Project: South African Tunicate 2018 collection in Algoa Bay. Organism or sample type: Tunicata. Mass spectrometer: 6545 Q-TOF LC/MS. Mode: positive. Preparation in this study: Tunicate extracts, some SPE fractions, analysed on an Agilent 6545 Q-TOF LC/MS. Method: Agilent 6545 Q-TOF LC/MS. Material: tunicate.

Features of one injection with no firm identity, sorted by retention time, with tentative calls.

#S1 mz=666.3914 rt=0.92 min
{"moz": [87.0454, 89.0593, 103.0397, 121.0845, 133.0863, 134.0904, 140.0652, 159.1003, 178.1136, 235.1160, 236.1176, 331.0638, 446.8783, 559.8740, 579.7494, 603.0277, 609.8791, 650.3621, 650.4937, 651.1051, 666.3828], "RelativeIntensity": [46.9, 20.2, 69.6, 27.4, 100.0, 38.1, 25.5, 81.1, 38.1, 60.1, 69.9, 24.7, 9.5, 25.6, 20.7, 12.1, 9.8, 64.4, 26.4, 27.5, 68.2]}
By mass alone: 133.0863 C6H13O3+, 89.0593 C4H9O2+.

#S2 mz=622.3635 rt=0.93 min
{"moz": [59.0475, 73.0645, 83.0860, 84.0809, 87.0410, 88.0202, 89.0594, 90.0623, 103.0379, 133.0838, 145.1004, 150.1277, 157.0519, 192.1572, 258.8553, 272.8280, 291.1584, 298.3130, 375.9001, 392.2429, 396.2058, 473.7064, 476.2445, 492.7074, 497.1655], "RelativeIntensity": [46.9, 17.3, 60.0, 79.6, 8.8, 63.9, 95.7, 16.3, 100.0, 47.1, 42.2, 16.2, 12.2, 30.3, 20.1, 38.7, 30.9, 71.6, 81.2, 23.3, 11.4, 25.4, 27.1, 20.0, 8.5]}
By mass alone: 150.1277 C10H16N+, 145.1004 C11H13+, 103.0379 C4H7O3+, 89.0594 C4H9O2+, 84.0809 C5H10N+, 83.0860 C6H11+.

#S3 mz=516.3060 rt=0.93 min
{"moz": [55.0550, 75.0427, 81.0686, 103.0377, 104.1068, 115.0768, 120.0806, 121.1010, 133.0845, 134.1125, 169.0748, 177.1106, 184.0728, 210.0638, 216.1772, 226.1820, 272.8833, 406.7461, 434.0396, 437.2180, 451.1140, 457.2081, 473.1314, 516.3053], "RelativeIntensity": [23.8, 11.3, 27.0, 24.6, 36.9, 5.0, 20.9, 20.9, 35.3, 4.6, 21.6, 59.8, 100.0, 4.2, 15.8, 12.9, 14.3, 6.8, 20.7, 14.4, 17.2, 7.0, 6.0, 4.8], "assignment": ["C4H7+", "", "", "C4H7O3+", "C5H14NO+", "", "C8H10N+", "C9H13+", "", "", "", "", "", "", "", "", "", "", "", "", "", "", "", "precursor"]}
Tentative composition C24H48NNaO7P+. This scan alone may not settle the call.

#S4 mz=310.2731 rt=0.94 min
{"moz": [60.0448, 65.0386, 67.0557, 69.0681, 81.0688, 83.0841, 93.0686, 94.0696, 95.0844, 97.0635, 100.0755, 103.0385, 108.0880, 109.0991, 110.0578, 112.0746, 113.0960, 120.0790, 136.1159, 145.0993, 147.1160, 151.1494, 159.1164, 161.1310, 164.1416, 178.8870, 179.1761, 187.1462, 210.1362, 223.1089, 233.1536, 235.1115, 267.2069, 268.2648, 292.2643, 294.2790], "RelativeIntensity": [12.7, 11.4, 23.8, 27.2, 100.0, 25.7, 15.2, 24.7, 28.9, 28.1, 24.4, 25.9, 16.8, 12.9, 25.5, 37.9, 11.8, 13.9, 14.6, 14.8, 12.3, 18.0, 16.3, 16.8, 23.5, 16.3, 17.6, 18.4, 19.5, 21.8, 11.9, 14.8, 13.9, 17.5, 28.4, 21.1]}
Tentative composition C19H36NO2+.

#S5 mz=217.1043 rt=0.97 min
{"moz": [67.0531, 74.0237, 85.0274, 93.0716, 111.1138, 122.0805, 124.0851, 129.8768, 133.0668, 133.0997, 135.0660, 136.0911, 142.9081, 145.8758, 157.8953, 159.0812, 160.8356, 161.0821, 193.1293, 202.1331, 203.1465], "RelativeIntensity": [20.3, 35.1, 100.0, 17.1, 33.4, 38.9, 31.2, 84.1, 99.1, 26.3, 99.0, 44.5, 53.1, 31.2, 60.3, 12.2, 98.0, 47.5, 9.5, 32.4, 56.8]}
By mass alone: 122.0805 C4H12NO3+, 85.0274 C4H5O2+, 67.0531 C5H7+.

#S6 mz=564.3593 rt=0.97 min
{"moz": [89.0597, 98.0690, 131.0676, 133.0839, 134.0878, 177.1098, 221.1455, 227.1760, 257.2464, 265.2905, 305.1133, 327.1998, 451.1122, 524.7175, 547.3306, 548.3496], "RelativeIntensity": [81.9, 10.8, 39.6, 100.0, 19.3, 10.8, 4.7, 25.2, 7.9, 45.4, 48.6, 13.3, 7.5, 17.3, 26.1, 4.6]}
The ion is C24H54NO13+.

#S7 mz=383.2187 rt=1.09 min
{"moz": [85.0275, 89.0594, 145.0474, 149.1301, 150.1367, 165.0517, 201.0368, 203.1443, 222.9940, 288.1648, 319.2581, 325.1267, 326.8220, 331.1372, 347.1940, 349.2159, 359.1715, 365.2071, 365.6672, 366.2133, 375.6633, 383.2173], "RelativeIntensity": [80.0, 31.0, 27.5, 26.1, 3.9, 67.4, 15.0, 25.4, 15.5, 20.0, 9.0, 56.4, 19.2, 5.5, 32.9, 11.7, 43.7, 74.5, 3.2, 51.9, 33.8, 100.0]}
Tentative composition C22H32NaO4+.

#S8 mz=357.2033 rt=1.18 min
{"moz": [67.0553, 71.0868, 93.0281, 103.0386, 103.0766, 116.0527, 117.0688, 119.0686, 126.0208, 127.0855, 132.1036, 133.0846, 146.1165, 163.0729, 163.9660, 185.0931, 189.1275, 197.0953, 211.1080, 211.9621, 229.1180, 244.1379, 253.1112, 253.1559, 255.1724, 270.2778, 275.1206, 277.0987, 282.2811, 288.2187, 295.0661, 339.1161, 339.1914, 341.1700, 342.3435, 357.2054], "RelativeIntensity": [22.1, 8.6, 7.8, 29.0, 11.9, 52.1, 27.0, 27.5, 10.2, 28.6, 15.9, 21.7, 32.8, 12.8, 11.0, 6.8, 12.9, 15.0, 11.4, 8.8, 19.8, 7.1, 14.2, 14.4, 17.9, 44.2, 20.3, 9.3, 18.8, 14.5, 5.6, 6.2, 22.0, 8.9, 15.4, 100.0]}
Mass differences fit H2O to 339.1914. By mass alone: 117.0688 C9H9+, 103.0386 C4H7O3+.

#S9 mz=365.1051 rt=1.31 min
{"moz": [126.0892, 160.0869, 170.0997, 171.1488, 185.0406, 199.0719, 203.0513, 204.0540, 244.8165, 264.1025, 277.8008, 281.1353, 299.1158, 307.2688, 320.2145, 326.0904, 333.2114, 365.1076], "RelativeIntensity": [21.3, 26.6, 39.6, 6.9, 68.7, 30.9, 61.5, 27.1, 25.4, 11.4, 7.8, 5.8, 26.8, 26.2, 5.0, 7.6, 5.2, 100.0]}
Mass differences fit C6H10O5 to 203.0513, C6H12O6 to 185.0406.

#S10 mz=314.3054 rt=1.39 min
{"moz": [56.0497, 57.0684, 60.0443, 69.0687, 71.0851, 73.0653, 79.0539, 81.0342, 83.0475, 85.0270, 93.0692, 95.0850, 96.0873, 102.0912, 107.0835, 109.1021, 111.0903, 121.0994, 139.1001, 141.0666, 149.0926, 155.0832, 160.1195, 177.9001, 189.0943, 195.1187, 213.1268, 214.2448, 225.1264, 228.1407, 266.2836, 267.2867, 278.2820, 279.2868, 296.2942, 297.2971], "RelativeIntensity": [37.3, 24.0, 10.9, 16.2, 24.8, 13.6, 35.4, 10.4, 12.3, 11.7, 20.5, 12.0, 10.2, 12.3, 16.7, 15.7, 19.6, 20.1, 11.7, 17.3, 16.1, 9.3, 13.5, 8.7, 10.1, 9.9, 10.8, 12.0, 15.0, 15.1, 58.6, 13.8, 36.5, 8.9, 99.9, 100.0], "assignment": ["", "", "", "C5H9+", "C5H11+", "C4H9O+", "C6H7+", "C5H5O+", "", "", "C7H9+", "C7H11+", "", "", "", "", "", "", "", "", "", "", "", "", "", "", "", "", "", "", "C18H36N+ loss of CH4O2", "", "C19H36N+ loss of 2 H2O", "", "C19H38NO+ loss of H2O", ""]}
The ion is C19H40NO2+.

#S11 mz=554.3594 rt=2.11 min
{"moz": [72.0819, 87.0973, 104.1065, 105.1082, 184.0732, 490.3244, 498.2682, 539.4172, 554.3575], "RelativeIntensity": [3.0, 4.1, 100.0, 8.8, 13.4, 3.1, 3.9, 4.3, 45.5], "assignment": ["", "", "C5H14NO+", "", "C5H15NO4P+", "", "", "", "precursor"]}
Tentative composition C30H53NO6P+. This scan alone may not settle the call.

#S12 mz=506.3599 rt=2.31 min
{"moz": [57.0331, 57.0695, 60.0811, 72.0801, 73.0282, 81.0687, 86.0971, 87.0429, 87.1000, 104.1063, 105.1117, 124.9998, 132.0998, 133.1040, 166.0628, 184.0731, 431.0230, 451.2182, 465.2067], "RelativeIntensity": [9.2, 3.8, 22.8, 3.4, 4.6, 10.5, 20.0, 4.6, 3.8, 100.0, 3.4, 12.8, 4.9, 3.4, 3.1, 49.2, 3.2, 3.2, 5.3], "assignment": ["C3H5O+", "", "C3H10N+", "", "C3H5O2+", "C6H9+", "C5H12N+", "C4H7O2+", "", "C5H14NO+", "", "C2H6O4P+", "", "", "", "C5H15NO4P+", "", "", ""]}
Likely the lipid LPC O-18:2 (C26H52NO6P, [M+H]+).

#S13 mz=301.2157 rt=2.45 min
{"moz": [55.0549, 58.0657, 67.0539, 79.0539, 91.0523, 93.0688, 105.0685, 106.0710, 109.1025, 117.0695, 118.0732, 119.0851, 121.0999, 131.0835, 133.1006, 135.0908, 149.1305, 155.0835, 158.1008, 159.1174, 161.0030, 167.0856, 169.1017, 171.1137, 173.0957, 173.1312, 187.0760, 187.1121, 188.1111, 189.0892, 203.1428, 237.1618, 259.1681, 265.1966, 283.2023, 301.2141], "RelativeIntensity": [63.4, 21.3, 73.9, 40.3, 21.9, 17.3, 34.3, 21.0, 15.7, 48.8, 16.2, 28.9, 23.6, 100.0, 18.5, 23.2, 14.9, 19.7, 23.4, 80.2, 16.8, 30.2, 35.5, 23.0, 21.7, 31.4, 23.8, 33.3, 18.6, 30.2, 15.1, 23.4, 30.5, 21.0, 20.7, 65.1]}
The ion is C20H29O2+.

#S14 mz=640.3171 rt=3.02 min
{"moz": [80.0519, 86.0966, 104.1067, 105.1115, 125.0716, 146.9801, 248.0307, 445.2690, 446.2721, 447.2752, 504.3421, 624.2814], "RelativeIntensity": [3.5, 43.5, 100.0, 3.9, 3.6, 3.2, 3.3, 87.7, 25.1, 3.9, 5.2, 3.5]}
By mass alone: 104.1067 C5H14NO+, 86.0966 C5H12N+.

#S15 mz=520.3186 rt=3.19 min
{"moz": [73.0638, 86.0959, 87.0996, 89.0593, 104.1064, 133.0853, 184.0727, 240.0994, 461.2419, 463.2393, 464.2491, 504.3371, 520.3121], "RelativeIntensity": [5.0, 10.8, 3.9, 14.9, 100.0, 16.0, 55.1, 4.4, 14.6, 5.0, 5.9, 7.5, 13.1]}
Mass differences fit C3H9N to 461.2419. By mass alone: 104.1064 C5H14NO+, 89.0593 C4H9O2+, 86.0959 C5H12N+.

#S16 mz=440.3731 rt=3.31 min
{"moz": [57.0692, 75.0437, 85.0275, 101.0571, 103.0398, 121.1003, 123.1165, 129.0775, 139.1118, 144.1034, 149.1345, 157.1209, 165.0889, 171.0667, 202.9629, 210.1948, 223.1037, 241.1409, 255.1611, 256.1664, 261.2536, 270.1805, 282.1026, 304.1332, 305.0399, 313.1353, 327.2030, 341.1796, 371.2196, 381.3016, 382.3029, 402.6885, 424.1383, 440.3714], "RelativeIntensity": [21.8, 20.8, 88.8, 4.4, 12.9, 41.6, 22.8, 8.2, 19.2, 11.4, 11.1, 12.1, 9.0, 17.0, 4.6, 4.6, 15.5, 6.9, 17.9, 6.1, 13.5, 6.6, 17.9, 4.0, 3.6, 3.0, 8.7, 7.7, 10.7, 21.6, 15.0, 18.0, 6.5, 100.0], "assignment": ["C4H9+", "C3H7O2+", "C4H5O2+", "", "", "C9H13+", "C9H15+", "", "C9H15O+", "", "", "C9H17O2+", "", "", "", "", "", "", "", "", "", "", "", "", "", "", "", "", "", "", "", "", "", "precursor"]}
Tentative composition C26H50NO4+.
